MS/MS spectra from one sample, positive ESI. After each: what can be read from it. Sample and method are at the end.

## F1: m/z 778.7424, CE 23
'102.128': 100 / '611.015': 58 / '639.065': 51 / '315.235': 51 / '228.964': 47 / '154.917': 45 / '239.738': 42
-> Ion formula probably C53H96NO2+. tR 744 s.

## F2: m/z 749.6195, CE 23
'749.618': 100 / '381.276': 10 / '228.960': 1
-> Tentatively the lipid CE 24:5 (C51H82O2, [M+Na]+). Another ion of the same compound would help confirm this. tR 744 s.
Fragment ions: 381.276 C24H38NaO2+; 749.618 precursor

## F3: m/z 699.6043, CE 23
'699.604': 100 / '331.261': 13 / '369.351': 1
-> [M+Na]+ of CE 20:2, C47H80O2. tR 744 s.
Fragment ions: 331.261 C20H36NaO2+; 369.351 C27H45+; 699.604 precursor

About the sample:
Species: Homo sapiens
Mass spectrometer: Thermo Orbitrap Exploris 240
Run details: strain: HFF-hTERT fibroblasts; material: cultured fibroblast cells; treatment: mock infection; time: 24 hours post infection; chromatography: Reversed phase; Phenomenex Kinetex C18 (100 x 2.1mm,2.6um); infection status: Uninfected
Study: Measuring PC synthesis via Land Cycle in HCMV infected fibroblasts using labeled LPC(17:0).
